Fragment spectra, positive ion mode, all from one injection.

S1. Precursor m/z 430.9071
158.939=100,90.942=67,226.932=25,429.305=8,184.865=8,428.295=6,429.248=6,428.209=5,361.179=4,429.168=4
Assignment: Reads as inorganic or metal-containing ion. (p = 0.80). Retention 10.8 min.

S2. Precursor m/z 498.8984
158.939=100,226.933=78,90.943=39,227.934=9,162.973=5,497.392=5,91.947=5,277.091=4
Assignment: Reads as inorganic or metal-containing ion. (p = 0.80). Retention 11.2 min.

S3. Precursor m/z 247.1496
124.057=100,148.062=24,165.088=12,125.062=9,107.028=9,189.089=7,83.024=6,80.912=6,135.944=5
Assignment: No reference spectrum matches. No confident formula. Retention 9.9 min.

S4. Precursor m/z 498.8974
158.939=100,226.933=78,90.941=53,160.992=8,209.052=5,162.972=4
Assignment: Reads as inorganic or metal-containing ion. (p = 0.80). Retention 11.2 min.

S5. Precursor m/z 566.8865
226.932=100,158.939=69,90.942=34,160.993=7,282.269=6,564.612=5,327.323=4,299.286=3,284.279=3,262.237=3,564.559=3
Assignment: Reads as inorganic or metal-containing ion. (p = 0.80). Retention 11.3 min.

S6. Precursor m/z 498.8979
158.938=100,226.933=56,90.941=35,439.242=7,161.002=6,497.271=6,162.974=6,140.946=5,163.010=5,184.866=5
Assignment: Reads as inorganic or metal-containing ion. (p = 0.80). Retention 10.9 min.

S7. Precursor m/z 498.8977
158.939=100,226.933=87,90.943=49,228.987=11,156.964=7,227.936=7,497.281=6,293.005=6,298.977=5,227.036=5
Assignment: Reads as inorganic or metal-containing ion. (p = 0.80). Retention 11.1 min.

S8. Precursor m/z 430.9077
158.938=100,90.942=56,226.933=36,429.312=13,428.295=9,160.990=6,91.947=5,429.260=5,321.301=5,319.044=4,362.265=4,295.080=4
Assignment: Reads as inorganic or metal-containing ion. (p = 0.80). Retention 10.8 min.

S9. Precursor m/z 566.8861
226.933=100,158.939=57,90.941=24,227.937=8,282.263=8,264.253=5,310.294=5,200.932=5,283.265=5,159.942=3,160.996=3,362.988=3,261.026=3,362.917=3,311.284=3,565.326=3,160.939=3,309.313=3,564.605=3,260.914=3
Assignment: Reads as inorganic or metal-containing ion. (p = 0.80). Retention 11.2 min.

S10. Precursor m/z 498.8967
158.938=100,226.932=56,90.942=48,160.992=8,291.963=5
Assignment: Reads as inorganic or metal-containing ion. (p = 0.80). Retention 11.2 min.

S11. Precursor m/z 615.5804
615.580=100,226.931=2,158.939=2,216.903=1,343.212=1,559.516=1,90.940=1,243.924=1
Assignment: Reads as inorganic or metal-containing ion. (p = 0.80). Retention 11.1 min.

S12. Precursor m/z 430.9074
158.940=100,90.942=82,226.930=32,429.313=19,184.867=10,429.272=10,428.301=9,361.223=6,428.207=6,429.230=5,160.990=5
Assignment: Reads as inorganic or metal-containing ion. (p = 0.80). Retention 10.7 min.

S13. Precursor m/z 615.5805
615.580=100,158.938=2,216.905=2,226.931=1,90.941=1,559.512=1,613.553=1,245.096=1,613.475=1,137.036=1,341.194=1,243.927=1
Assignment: Reads as inorganic or metal-containing ion. (p = 0.65). Retention 11.1 min.

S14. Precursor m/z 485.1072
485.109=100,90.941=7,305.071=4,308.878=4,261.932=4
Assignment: Reads as inorganic or metal-containing ion. (p = 0.65). Retention 6.9 min.

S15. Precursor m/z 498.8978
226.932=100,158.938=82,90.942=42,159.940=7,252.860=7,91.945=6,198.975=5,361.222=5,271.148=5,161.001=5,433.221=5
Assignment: Reads as inorganic or metal-containing ion. (p = 0.80). Retention 11.0 min.

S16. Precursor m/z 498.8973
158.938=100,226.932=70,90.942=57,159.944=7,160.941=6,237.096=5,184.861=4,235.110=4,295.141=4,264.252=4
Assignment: Reads as inorganic or metal-containing ion. (p = 0.80). Retention 11.2 min.

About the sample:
Organism or sample type: Sarcophyton glaucum
MS platform: maXis
Study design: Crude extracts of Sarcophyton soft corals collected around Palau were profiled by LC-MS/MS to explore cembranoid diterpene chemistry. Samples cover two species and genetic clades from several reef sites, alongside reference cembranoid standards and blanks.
Latitude and longitude as deposited: 7.31 N, 134.52 E
Strain: S. glaucum clade D
Extract: dichloromethane-methanol (1:1)
Method: C18 reverse phase, ESI positive, maXis
Setting: KB Channel
Material: soft coral crude extract
Project: Sarcophyton coral samples from Palau
Accession: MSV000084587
